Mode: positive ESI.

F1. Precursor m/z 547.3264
Tall (30-100%): 422.2420 [C25H32N3O3+ (C7H11NO lost)], 547.3285 [C32H43N4O4+ (precursor)]
Medium (5-30%): 87.0408, 151.9755, 155.1011, 240.1244 [C15H16N2O+•], 255.1444 [C11H19N4O3+], 256.1493, 257.1537, 266.1959, 320.1765, 362.2320 [C21H32NO4+ (C11H11N3 lost)], 404.2309 [C25H30N3O2+ (C7H13NO2 lost)], 420.2299 [C30H30NO+ (C2H13N3O3 lost)], 423.2516 [C27H35O4+ (C5H8N4 lost)], 424.2637 [C30H34NO+ (C2H9N3O3 lost)], 472.2389, 545.3335
ID: Ion formula probably C32H43N4O4+. A better scan would help confirm this. (p = 0.69). tR 285 s.

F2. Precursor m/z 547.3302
Tall (30-100%): 255.1490 [C16H19N2O+], 422.2440, 423.2416 [C29H31N2O+ (C3H12N2O3 lost)], 545.3329, 547.3244 [C32H43N4O4+ (precursor)]
Medium (5-30%): 166.0678, 173.1136, 211.1211 [C14H15N2+], 214.1069 [C10H16NO4+], 219.1398, 256.1556, 313.1571 [C23H21O+], 320.1741 [C20H22N3O+], 349.2106 [C19H29N2O4+ (C13H14N2 lost)], 362.2168 [C20H30N2O4+•], 482.4012, 510.2022, 545.6512
ID: Ion formula probably C32H43N4O4+. A better scan would help confirm this. (p = 0.74). tR 284 s.

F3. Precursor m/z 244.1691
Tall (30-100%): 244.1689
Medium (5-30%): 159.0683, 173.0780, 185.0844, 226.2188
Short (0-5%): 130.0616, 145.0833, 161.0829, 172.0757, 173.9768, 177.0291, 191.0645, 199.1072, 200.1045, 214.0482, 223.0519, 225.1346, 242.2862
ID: Composition C16H22NO+; not identified further. A better scan would help confirm this. tR 276 s.

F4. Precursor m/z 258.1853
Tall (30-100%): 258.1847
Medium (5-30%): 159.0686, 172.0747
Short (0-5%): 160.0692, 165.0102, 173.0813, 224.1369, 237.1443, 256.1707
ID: Composition C17H24NO+; not identified further. A better scan would help confirm this. tR 296 s.

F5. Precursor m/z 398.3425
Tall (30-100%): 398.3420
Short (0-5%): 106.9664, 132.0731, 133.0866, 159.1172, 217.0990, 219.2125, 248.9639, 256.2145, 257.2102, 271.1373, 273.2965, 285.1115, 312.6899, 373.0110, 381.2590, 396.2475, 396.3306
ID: Composition C27H44NO+; not identified further. A better scan would help confirm this. tR 280 s.

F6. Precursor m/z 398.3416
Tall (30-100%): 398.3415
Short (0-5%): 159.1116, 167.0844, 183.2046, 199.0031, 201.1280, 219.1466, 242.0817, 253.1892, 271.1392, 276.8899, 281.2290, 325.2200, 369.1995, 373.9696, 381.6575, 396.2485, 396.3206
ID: Composition C27H44NO+; not identified further. A better scan would help confirm this. tR 278 s.

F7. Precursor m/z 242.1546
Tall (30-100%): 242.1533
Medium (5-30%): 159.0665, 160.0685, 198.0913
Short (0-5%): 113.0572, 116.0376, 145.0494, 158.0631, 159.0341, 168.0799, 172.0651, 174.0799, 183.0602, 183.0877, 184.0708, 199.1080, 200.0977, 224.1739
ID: Composition C16H20NO+; not identified further. tR 273 s.

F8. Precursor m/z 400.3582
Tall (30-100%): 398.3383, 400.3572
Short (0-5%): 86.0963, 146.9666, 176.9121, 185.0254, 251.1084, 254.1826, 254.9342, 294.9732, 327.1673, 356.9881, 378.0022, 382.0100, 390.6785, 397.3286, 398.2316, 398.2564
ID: Composition C27H46NO+; not identified further. A better scan would help confirm this. tR 276 s.

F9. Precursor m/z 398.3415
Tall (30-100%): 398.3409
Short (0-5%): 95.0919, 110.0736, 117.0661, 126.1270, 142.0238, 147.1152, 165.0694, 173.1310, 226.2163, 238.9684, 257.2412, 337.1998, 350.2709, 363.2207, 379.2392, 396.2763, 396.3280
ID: Ion formula probably C27H44NO+. tR 283 s.

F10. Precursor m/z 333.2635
Tall (30-100%): 279.2305 [C18H31O2+ (3 H2O lost)]
Medium (5-30%): 95.0868, 113.0958 [C7H13O+], 121.0998 [C9H13+], 125.0966 [C8H13O+], 127.1130, 135.1166 [C10H15+ (C8H22O5 lost)], 137.1396, 141.1241, 149.1326 [C11H17+ (C7H20O5 lost)], 169.1202, 187.1332 [C10H19O3+ (C8H18O2 lost)], 195.1412, 203.1200, 280.2363, 297.2452, 298.2390, 315.2086
ID: C18H37O5+; most likely C18H36O5 as [M+H]+. No structure assigned. (p = 0.77). tR 289 s.
Ranked candidates for C18H36O5 [M+H]+: Isophloionolic acid, O=C(O)CCCCCCCC(O)C(O)CCCCCCCCO 10% | 9,10,13-trihydroxystearic acid, CCCCCC(O)CCC(O)C(O)CCCCCCCC(=O)O 5% | 9,10,12-trihydroxyoctadecanoic acid, CCCCCCC(O)CC(O)C(O)CCCCCCCC(=O)O 4% | other 81%

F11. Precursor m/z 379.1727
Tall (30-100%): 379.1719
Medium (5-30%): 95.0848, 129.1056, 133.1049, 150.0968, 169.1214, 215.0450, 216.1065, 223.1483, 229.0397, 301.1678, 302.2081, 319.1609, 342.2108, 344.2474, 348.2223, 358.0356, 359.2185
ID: Ion formula probably C18H28NaO7+. A better scan would help confirm this. tR 273 s.

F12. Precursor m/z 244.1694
Tall (30-100%): 244.1689 [C16H22NO+ (precursor)]
Medium (5-30%): 159.0676 [C10H9NO+•], 172.0756 [C11H10NO+ (C5H12 lost)]
Short (0-5%): 121.0643 [C8H9O+ (C8H13N lost)], 130.0645 [C9H8N+ (C7H14O lost)], 145.0521, 158.0529, 160.0730, 160.9858, 173.0856, 174.0850, 177.0690, 185.0806, 187.0922, 222.0007, 226.2197, 227.2229, 242.1536
ID: C16H22NO+; most likely C16H21NO as [M+H]+. No structure assigned. A better scan would help confirm this. (p = 0.81). tR 278 s.
Ranked candidates for C16H21NO [M+H]+: HHQ, CCCCCCCc1cc(=O)c2ccccc2[nH]1 20% | 2-(5-methylhexyl)-1H-quinolin-4-one, CC(C)CCCCc1cc(=O)c2ccccc2[nH]1 4% | other 76%

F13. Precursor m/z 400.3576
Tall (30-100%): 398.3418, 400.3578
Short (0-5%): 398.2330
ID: Composition C27H46NO+; not identified further. A better scan would help confirm this. tR 287 s.

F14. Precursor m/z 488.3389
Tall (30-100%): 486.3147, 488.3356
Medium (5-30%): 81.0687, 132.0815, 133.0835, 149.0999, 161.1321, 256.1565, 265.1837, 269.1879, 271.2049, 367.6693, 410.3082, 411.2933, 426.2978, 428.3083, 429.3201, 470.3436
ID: Ion formula probably C29H46NO5+. A better scan would help confirm this. tR 274 s.

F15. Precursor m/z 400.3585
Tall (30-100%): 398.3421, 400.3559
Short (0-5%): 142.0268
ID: Composition C27H46NO+; not identified further. A better scan would help confirm this. tR 284 s.

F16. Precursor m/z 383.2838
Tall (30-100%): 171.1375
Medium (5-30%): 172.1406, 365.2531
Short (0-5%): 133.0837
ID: Ion formula probably C18H40NO7+. The selected precursor is its M+1 isotope peak. (p = 0.54). tR 296 s.

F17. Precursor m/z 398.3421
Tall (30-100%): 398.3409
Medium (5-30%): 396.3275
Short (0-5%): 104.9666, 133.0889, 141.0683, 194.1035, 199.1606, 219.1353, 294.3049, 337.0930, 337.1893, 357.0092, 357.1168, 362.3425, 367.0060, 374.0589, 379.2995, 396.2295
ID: Composition C27H44NO+; not identified further. A better scan would help confirm this. tR 277 s.

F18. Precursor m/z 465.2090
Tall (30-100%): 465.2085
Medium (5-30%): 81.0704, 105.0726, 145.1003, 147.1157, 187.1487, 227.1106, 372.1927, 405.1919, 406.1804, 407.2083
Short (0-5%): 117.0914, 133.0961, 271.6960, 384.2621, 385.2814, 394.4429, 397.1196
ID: Ion formula probably C22H34NaO9+. A better scan would help confirm this. tR 290 s.

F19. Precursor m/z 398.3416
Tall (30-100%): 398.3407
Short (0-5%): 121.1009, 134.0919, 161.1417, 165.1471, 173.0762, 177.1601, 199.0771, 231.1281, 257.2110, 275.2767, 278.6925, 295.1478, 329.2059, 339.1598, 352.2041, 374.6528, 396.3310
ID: Ion formula probably C27H44NO+. A better scan would help confirm this. tR 279 s.

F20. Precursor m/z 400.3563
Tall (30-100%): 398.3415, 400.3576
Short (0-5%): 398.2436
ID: Composition C27H46NO+; not identified further. A better scan would help confirm this. tR 286 s.

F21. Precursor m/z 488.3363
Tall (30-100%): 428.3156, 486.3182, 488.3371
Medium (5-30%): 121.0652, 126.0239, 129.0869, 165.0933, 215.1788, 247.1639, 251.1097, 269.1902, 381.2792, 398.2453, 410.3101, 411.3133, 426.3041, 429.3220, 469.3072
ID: Ion formula probably C29H46NO5+. tR 273 s.

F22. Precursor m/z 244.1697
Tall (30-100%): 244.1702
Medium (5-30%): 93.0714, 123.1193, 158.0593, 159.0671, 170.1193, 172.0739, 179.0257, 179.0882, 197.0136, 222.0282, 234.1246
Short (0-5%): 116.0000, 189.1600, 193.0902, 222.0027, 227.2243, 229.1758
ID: C16H22NO+; most likely C16H21NO as [M+H]+. No structure assigned. tR 275 s.

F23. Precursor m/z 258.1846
Tall (30-100%): 258.1848 [C17H24NO+ (precursor)]
Medium (5-30%): 159.0678 [C10H9NO+•], 172.0744 [C11H10NO+ (C6H14 lost)], 173.0832 [C11H11NO+•]
Short (0-5%): 93.0692 [C7H9+ (C10H15NO lost)], 142.0749, 143.0777, 160.0706, 181.0787, 181.1406, 186.0909 [C12H12NO+ (C5H12 lost)], 195.1030, 232.0966, 233.9983, 240.1459, 240.2765, 241.2711, 256.1683
ID: [M+H]+ of C17H23NO; best candidate, uncertain: 2-n-octyl-4-hydroxyquinoline, CCCCCCCCc1cc(=O)c2ccccc2[nH]1. (p = 0.59). tR 295 s.
Ranked candidates for C17H23NO [M+H]+: 2-n-octyl-4-hydroxyquinoline, CCCCCCCCc1cc(=O)c2ccccc2[nH]1 59% | 2-(6-methylheptyl)-1H-quinolin-4-one, CC(C)CCCCCc1cc(=O)c2ccccc2[nH]1 5% | 2-(4-methylheptyl)-1H-quinolin-4-one, CCCC(C)CCCc1cc(=O)c2ccccc2[nH]1 4% | other 32%

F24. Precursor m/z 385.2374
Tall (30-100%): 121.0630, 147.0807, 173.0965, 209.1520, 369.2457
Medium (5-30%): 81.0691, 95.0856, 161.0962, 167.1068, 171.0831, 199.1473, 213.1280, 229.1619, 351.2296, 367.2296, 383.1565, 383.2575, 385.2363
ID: C24H33O4+; most likely C24H32O4 as [M+H]+. No structure assigned. tR 285 s.

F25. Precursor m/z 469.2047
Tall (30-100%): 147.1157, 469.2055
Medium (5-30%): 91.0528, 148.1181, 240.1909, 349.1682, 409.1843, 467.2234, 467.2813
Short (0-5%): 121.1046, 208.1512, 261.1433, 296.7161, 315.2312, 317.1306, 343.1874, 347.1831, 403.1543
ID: Ion formula probably C21H34NaO10+. A better scan would help confirm this. tR 294 s.

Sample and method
Species: Homo sapiens
Instrument: maXis impact HD
Material: stool (fecal swab)
Method: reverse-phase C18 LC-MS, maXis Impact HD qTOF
Extract: 90% ethanol-water
Project: American Gut Phase 1 - Metabolomics
Accession: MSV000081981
